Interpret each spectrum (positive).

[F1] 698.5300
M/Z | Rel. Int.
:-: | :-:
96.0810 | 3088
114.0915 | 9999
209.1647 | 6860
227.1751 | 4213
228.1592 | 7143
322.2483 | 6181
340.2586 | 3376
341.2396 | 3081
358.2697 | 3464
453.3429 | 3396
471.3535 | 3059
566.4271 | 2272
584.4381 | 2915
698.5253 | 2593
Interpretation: Low-mass fragments fit 114.0915 C6H12NO+, 96.0810 C6H10N+. Observed at 2.0 min.

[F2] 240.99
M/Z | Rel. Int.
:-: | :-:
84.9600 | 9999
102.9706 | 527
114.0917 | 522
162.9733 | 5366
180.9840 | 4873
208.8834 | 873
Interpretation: Likely inorganic or metal-containing ion. (p = 0.80). Observed at 2.0 min.

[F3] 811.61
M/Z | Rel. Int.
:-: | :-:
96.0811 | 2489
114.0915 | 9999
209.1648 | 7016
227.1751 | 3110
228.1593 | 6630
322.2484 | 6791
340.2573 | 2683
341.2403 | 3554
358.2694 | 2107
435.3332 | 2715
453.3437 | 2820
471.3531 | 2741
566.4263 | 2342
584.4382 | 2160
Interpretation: Best ion formula, uncertain: C42H80N7O8+. The selected precursor is its M+1 isotope peak. (p = 0.74). Observed at 2.1 min.

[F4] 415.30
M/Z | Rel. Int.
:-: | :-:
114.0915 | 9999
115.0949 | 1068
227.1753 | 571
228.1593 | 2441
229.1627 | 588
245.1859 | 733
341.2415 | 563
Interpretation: Best ion formula, uncertain: C21H40N3O5+. The selected precursor is its M+1 isotope peak. (p = 0.73). Observed at 2.1 min.

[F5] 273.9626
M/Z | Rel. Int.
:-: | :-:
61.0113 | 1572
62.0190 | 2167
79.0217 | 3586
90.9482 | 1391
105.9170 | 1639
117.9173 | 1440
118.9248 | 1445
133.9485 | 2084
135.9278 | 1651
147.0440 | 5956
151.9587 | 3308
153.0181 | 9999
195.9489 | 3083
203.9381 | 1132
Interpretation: Likely inorganic or metal-containing ion. (p = 0.80). Observed at 1.9 min.

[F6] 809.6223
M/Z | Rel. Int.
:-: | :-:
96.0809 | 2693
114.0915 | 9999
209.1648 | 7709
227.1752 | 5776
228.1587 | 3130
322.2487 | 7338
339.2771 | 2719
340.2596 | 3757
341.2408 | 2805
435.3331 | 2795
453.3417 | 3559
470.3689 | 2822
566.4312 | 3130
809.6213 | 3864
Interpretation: Low-mass fragments fit 114.0915 C6H12NO+, 96.0809 C6H10N+. Observed at 1.9 min.

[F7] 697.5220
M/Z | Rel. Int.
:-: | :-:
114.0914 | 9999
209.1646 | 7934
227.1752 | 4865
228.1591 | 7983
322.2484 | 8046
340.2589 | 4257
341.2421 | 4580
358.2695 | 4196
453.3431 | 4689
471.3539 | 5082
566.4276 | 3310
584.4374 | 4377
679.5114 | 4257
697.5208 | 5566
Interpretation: Low-mass fragments fit 114.0914 C6H12NO+. Observed at 2.0 min.

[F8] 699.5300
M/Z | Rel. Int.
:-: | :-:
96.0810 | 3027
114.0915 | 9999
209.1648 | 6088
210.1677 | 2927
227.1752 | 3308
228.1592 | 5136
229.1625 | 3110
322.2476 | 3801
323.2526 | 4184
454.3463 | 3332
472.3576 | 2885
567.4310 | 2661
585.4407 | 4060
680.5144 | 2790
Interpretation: Low-mass fragments fit 114.0915 C6H12NO+, 96.0810 C6H10N+. Observed at 2.0 min.

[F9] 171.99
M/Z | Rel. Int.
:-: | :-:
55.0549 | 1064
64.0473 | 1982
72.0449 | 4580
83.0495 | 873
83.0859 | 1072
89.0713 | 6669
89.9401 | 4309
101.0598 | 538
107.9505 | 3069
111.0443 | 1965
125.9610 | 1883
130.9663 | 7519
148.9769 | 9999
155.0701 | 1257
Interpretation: Likely inorganic or metal-containing ion. (p = 0.80). Observed at 2.1 min.

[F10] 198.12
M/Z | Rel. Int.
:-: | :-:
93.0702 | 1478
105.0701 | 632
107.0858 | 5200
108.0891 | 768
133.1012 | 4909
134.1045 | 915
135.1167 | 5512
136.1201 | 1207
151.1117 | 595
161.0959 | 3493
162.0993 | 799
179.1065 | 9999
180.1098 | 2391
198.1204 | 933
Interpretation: Likely Loliolide, CC1(C)CC(O)CC2(C)OC(=O)C=C12 (C11H16O3, [M+H]+). The selected precursor is its M+1 isotope peak. (p = 0.79). Observed at 2.1 min.

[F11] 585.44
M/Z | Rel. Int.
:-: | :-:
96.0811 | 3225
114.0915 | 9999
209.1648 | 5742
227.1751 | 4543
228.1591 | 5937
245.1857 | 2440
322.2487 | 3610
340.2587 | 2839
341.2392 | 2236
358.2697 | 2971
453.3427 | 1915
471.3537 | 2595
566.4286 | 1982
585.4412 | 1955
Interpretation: [M+H]+ of C30H57N5O6; best candidate, uncertain: NCCCCCC(=O)NCCCCCC(=O)NCCCCCC(=O)NCCCCCC(=O)NCCCCCC(=O)O. The selected precursor is its M+1 isotope peak. (p = 0.61). Observed at 1.9 min.

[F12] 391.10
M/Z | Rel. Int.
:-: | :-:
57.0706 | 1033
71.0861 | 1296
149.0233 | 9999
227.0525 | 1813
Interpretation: Low-mass fragments fit 71.0861 C5H11+, 57.0706 C4H9+. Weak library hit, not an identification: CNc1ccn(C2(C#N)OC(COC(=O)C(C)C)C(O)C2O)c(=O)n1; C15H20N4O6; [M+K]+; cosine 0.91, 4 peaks. Observed at 2.1 min.

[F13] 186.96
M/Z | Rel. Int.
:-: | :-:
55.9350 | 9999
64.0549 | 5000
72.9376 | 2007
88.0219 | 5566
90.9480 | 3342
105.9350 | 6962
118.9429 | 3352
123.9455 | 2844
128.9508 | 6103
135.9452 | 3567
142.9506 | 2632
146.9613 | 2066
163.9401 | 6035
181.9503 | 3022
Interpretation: Likely inorganic or metal-containing ion. (p = 0.80). Observed at 2.1 min.

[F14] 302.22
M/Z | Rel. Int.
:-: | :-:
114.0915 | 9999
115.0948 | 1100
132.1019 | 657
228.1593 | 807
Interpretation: Low-mass fragments fit 114.0915 C6H12NO+. Observed at 1.9 min.

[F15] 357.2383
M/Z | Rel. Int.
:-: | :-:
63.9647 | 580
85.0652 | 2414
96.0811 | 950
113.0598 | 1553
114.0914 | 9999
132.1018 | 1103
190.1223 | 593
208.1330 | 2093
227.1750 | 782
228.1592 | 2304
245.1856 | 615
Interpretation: Low-mass fragments fit 132.1018 C6H14NO2+, 114.0914 C6H12NO+, 113.0598 C6H9O2+, 96.0811 C6H10N+, 85.0652 C5H9O+. Observed at 2.0 min.

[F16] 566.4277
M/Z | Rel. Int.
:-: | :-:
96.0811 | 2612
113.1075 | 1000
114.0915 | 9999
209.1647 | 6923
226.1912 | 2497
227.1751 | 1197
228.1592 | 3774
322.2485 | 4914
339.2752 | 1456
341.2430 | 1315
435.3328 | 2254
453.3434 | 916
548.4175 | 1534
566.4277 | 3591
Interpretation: Low-mass fragments fit 114.0915 C6H12NO+, 113.1075 C6H13N2+, 96.0811 C6H10N+. Observed at 2.1 min.

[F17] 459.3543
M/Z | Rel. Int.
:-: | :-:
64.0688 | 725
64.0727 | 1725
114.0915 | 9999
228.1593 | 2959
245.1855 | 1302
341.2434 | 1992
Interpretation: Low-mass fragments fit 114.0915 C6H12NO+. Observed at 2.1 min.

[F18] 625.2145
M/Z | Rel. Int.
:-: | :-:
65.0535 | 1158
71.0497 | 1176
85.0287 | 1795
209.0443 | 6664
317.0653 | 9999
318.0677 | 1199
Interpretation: Low-mass fragments fit 85.0287 C4H5O2+, 71.0497 C4H7O+. Observed at 2.1 min.

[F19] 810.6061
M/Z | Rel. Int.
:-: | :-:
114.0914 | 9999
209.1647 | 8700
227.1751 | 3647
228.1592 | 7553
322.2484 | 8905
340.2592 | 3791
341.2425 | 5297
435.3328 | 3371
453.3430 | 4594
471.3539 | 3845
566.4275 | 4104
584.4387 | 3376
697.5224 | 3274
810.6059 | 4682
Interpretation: Low-mass fragments fit 114.0914 C6H12NO+. Observed at 2.1 min.

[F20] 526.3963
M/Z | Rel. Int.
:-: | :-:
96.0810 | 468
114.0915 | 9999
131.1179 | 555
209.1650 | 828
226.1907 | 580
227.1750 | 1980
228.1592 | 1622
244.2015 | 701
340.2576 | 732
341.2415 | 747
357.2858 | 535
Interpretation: Low-mass fragments fit 131.1179 C6H15N2O+, 114.0915 C6H12NO+. Observed at 2.0 min.

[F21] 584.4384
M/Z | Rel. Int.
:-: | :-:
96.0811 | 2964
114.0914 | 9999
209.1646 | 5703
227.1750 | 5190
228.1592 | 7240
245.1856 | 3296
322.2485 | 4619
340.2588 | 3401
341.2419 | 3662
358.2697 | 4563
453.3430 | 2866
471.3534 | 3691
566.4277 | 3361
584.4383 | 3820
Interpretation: Low-mass fragments fit 114.0914 C6H12NO+, 96.0811 C6H10N+. Observed at 1.9 min.

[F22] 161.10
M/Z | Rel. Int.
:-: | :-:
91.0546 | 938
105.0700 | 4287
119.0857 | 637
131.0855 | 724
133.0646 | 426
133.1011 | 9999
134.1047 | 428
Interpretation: No annotation. Observed at 2.1 min.

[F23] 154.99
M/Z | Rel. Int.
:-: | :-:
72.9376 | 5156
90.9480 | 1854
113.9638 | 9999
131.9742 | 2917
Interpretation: Likely inorganic or metal-containing ion. (p = 0.80). Observed at 1.9 min.

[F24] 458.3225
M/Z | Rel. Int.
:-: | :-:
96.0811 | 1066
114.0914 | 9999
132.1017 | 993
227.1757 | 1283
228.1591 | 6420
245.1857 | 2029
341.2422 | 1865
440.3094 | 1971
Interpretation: Low-mass fragments fit 132.1017 C6H14NO2+, 114.0914 C6H12NO+, 96.0811 C6H10N+. Observed at 2.0 min.

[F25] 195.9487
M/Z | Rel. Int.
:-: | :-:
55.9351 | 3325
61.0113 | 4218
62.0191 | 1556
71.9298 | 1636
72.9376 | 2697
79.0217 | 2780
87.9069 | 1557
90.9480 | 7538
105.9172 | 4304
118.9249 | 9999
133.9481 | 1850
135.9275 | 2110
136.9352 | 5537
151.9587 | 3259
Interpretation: Likely inorganic or metal-containing ion. (p = 0.80). Observed at 2.0 min.

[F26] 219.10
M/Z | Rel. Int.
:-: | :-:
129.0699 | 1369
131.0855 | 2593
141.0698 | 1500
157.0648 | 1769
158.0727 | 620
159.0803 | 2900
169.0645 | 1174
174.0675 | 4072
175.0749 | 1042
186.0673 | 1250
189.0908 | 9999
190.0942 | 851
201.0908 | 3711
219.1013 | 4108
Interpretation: Low-mass fragments fit 141.0698 C11H9+, 131.0855 C10H11+, 129.0699 C10H9+. Observed at 2.2 min.

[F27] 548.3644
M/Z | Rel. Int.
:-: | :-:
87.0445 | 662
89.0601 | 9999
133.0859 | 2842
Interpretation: Low-mass fragments fit 89.0601 C4H9O2+, 87.0445 C4H7O2+. Possible markers: 89.0601 (polyethylene glycol unit). Observed at 1.9 min.

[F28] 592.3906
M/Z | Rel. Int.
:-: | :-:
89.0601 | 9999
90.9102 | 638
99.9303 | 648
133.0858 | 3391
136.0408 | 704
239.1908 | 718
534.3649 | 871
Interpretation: Low-mass fragments fit 89.0601 C4H9O2+. Possible markers: 89.0601 (polyethylene glycol unit). Observed at 2.0 min.

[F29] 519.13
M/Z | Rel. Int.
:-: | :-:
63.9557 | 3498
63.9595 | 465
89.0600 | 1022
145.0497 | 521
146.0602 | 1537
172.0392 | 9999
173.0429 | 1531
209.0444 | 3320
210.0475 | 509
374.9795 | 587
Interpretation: Best ion formula, uncertain: C24H24NO12+. The selected precursor is its M+1 isotope peak. (p = 0.57). Observed at 1.9 min.

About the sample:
Sample origin: Euphorbiaceae
Mass spectrometer: Q-Exactive Plus
Preparation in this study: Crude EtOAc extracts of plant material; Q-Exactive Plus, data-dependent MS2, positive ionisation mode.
Method: Q-Exactive Plus, ddMS2, positive mode
Extract: ethyl acetate
Material: plant crude extract
Setting: New Caledonia
Dataset: New Caledonian Euphorbiaceae part1
